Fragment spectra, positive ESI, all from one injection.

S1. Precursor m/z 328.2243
(58.9296 : 5)
(58.9374 : 7)
(70.0656 : 100) C4H8N+
(86.0967 : 33) C5H12N+
(137.8515 : 6)
(144.0078 : 8)
(183.1497 : 10) C10H19N2O+
(211.1446 : 12) C11H19N2O2+
(215.1393 : 96) C10H19N2O3+
(328.2237 : 7) C16H30N3O4+ precursor
Assignment: Tentatively CCC(C)C(NC(=O)C1CCCN1C(=O)C(N)C(C)C)C(=O)O or a related isomer (C16H29N3O4, [M+H]+). Elutes at 2.5 min.
Possible structures for C16H29N3O4 [M+H]+ (probability): Ile-Pro-Val, CCC(C)C(N)C(=O)N1CCCC1C(=O)NC(C(=O)O)C(C)C, p=0.28; Leu-Pro-Val, CC(C)CC(N)C(=O)N1CCCC1C(=O)NC(C(=O)O)C(C)C, p=0.10; CCC(C)C(NC(=O)C1CCCN1C(=O)C(N)C(C)C)C(=O)O, p=0.03; not listed, p=0.59

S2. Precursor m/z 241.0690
(102.9613 : 18)
(181.0480 : 100) C7H10NaO4+ (C2H4O2 lost)
(202.9110 : 22)
(214.8884 : 19)
(241.0699 : 96) C9H14NaO6+ precursor
Assignment: C9H14NaO6+; most likely C9H14O6 as [M+Na]+. No structure assigned. Elutes at 0.6 min.
Possible structures for C9H14O6 [M+Na]+ (probability): triacetin, CC(=O)OCC(COC(C)=O)OC(C)=O, p=0.44; not listed, p=0.56

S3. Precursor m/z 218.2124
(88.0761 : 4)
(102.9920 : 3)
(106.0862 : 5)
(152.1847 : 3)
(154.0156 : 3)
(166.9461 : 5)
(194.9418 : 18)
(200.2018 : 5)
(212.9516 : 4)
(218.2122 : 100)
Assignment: The ion is C12H28NO2+. Elutes at 2.5 min.

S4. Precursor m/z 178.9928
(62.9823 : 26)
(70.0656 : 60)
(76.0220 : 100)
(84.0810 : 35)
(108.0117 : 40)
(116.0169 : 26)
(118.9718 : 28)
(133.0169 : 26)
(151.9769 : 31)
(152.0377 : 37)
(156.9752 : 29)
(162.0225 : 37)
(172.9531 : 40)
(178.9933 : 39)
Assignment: Losses from the precursor: C2H4O2 to 118.9718. No confident formula. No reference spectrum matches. Elutes at 0.3 min.

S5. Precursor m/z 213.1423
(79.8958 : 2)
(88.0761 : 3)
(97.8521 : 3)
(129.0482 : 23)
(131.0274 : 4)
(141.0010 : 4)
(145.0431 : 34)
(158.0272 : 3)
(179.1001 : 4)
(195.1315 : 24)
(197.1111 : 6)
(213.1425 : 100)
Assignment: Losses from the precursor: H2O to 195.1315. No confident formula. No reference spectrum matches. Elutes at 2.7 min.

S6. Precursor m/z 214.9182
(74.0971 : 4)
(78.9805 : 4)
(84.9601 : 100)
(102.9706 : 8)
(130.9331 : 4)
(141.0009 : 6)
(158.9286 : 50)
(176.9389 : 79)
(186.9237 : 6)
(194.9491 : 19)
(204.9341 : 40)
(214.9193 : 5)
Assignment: Likely inorganic or metal-containing ion. Elutes at 0.1 min.

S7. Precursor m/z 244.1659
(70.0657 : 100) C4H8N+
(84.0812 : 32) C5H10N+
(86.0607 : 5) C4H8NO+
(86.0969 : 57) C5H12N+
(112.0508 : 60) C4H6N3O+
(129.1026 : 39) C6H13N2O+
(130.0868 : 23) C6H12NO2+
(132.0658 : 82) C5H10NO3+
(136.9320 : 8)
(147.1132 : 29) C6H15N2O2+ (C5H7NO lost)
(154.9423 : 15)
(172.9527 : 23)
(226.1555 : 18) C11H20N3O2+ (H2O lost)
(244.1658 : 37) C11H22N3O3+ precursor
Assignment: Tentatively Lysylproline, NCCCCC(N)C(=O)N1CCCC1C(=O)O or a related isomer (C11H21N3O3, [M+H]+). Class: Carboxylic acids and derivatives. Elutes at 0.4 min.
Possible structures for C11H21N3O3 [M+H]+ (probability): Lysylproline, NCCCCC(N)C(=O)N1CCCC1C(=O)O, p=0.23; not listed, p=0.77

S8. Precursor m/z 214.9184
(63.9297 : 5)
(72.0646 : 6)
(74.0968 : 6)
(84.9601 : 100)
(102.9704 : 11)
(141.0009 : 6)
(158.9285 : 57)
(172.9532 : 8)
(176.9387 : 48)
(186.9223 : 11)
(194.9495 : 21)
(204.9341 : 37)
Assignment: Likely inorganic or metal-containing ion. Elutes at 0.8 min.

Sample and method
Source: Mus musculus
Acquired on: Q Exactive
Sex: female
Extract: methanol-water (1:1)
Material: vagina
Method: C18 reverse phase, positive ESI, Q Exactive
Study: ABX 3D Mouse Plates 17-21
